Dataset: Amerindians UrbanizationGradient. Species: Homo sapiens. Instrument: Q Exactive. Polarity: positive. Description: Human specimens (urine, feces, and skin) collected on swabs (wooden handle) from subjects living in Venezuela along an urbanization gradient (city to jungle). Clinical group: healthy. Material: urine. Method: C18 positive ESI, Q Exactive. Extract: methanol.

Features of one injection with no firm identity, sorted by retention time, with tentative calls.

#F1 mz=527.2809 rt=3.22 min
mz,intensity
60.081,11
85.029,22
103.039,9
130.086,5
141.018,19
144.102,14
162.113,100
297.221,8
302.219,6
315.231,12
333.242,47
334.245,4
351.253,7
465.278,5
Small ions: 103.039 C4H7O3+, 85.029 C4H5O2+, 60.081 C3H10N+. Often a marker: 85.029 (the acylcarnitine marker); isomers are possible. Formula candidates: C22H43N2O12+ (94% of fragment height).

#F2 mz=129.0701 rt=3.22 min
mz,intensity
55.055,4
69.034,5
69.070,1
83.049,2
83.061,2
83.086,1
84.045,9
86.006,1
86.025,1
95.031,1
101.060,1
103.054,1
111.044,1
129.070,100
Composition C10H9+; not identified further.

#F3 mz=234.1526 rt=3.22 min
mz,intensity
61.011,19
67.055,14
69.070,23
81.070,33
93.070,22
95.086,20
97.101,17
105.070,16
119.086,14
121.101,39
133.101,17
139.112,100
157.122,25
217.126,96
Tentative composition C11H24NO2S+.
Peak assignments: 61.011 = C2H5S+; 67.055 = C5H7+; 69.070 = C5H9+; 81.070 = C6H9+; 93.070 = C7H9+; 95.086 = C7H11+; 97.101 = C7H13+; 105.070 = C8H9+; 119.086 = C9H11+; 121.101 = C9H13+; 133.101 = C10H13+; 139.112 = C9H15O+ loss of C2H9NOS; 157.122 = C9H17O2+ loss of C2H7NS; 217.126 = C11H21O2S+ loss of NH3

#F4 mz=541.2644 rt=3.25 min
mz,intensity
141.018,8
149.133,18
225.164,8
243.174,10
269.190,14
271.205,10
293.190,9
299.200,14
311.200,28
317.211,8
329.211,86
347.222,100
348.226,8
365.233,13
[M+H]+ of C27H40O11; a weak lead is CC12CCC(OC3OC(C(=O)O)C(O)C(O)C3O)CC1CCC1C2C(=O)CC2(C)C1CCC2(O)C(=O)CO or something close to it. Class: Steroids and steroid derivatives.
Peak assignments: 141.018 = C6H5O4+; 149.133 = C11H17+; 225.164 = C17H21+; 243.174 = C17H23O+; 269.190 = C19H25O+; 271.205 = C19H27O+; 293.190 = C21H25O+; 299.200 = C20H27O2+; 311.200 = C21H27O2+; 317.211 = C20H29O3+; 329.211 = C21H29O3+; 347.222 = C21H31O4+; 365.233 = C21H33O5+
Ranked candidates for C27H40O11 [M+H]+: CC12CCC(OC3OC(C(=O)O)C(O)C(O)C3O)CC1CCC1C2C(=O)CC2(C)C1CCC2(O)C(=O)CO: 0.33; CC12CCC(O)CC1CCC1C2C(=O)CC2(C)C1CCC2(O)C(=O)COC1OC(C(=O)O)C(O)C(O)C1O: 0.23; other: 0.44

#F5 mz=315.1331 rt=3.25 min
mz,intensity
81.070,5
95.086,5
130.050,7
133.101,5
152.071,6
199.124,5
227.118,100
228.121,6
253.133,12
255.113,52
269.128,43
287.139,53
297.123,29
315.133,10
C17H19N2O4+; most likely C17H18N2O4 as [M+H]+. No structure assigned.
Peak assignments: 81.070 = C6H9+; 95.086 = C7H11+; 130.050 = C5H8NO3+; 133.101 = C10H13+; 152.071 = C8H10NO2+; 199.124 = C13H15N2+; 227.118 = C14H15N2O+ loss of C3H4O3; 253.133 = C16H17N2O+ loss of CH2O3; 255.113 = C15H15N2O2+ loss of C2H4O2; 269.128 = C16H17N2O2+ loss of CH2O2; 287.139 = C16H19N2O3+ loss of CO; 297.123 = C17H17N2O3+ loss of H2O; 315.133 = C17H19N2O4+ precursor
Ranked candidates for C17H18N2O4 [M+H]+: C=CC1=C(C)C(=O)NC1=Cc1[nH]c(C=O)c(CCC(=O)O)c1C: 0.27; C=CC1=C(C)C(=Cc2[nH]c(C=O)c(CCC(=O)O)c2C)NC1=O: 0.06; other: 0.67

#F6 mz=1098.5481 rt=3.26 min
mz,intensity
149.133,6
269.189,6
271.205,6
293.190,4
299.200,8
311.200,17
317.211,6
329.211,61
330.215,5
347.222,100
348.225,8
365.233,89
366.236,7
Tentative composition C54H84NO22+. Another ion of the same compound would help confirm this.
Peak assignments: 149.133 = C11H17+; 269.189 = C19H25O+; 271.205 = C19H27O+; 293.190 = C21H25O+; 299.200 = C20H27O2+; 311.200 = C21H27O2+; 317.211 = C20H29O3+; 329.211 = C21H29O3+; 347.222 = C21H31O4+; 365.233 = C21H33O5+

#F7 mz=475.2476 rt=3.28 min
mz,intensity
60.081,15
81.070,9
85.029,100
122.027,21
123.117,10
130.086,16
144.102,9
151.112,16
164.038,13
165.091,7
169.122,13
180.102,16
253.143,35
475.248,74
C22H39N2O7S+; most likely C22H38N2O7S as [M+H]+. No structure assigned.
Peak assignments: 60.081 = C3H10N+; 81.070 = C6H9+; 85.029 = C4H5O2+; 122.027 = C3H8NO2S+; 123.117 = C9H15+; 130.086 = C6H12NO2+; 144.102 = C7H14NO2+; 151.112 = C10H15O+; 164.038 = C5H10NO3S+; 165.091 = C10H13O2+; 169.122 = C10H17O2+; 180.102 = C10H14NO2+; 253.143 = C14H21O4+; 475.248 = C22H39N2O7S+ precursor
Ranked candidates for C22H38N2O7S [M+H]+: CCCCCC=CC(CC(=O)OC(CC(=O)[O-])C[N+](C)(C)C)SCC(NC(C)=O)C(=O)O (in silico): 0.15; other: 0.85

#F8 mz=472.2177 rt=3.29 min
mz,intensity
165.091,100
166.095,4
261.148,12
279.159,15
Likely alpha-CEHC glucuronide, Cc1c(C)c2c(c(C)c1OC1OC(C(=O)O)C(O)C(O)C1O)CCC(C)(CCC(=O)O)O2 or a close isomer (C22H30O10, [M+NH4]+). Class: Organooxygen compounds.
Peak assignments: 165.091 = C10H13O2+; 261.148 = C16H21O3+; 279.159 = C16H23O4+
Ranked candidates for C22H30O10 [M+NH4]+: alpha-CEHC glucuronide, Cc1c(C)c2c(c(C)c1OC1OC(C(=O)O)C(O)C(O)C1O)CCC(C)(CCC(=O)O)O2: 0.36; other: 0.64
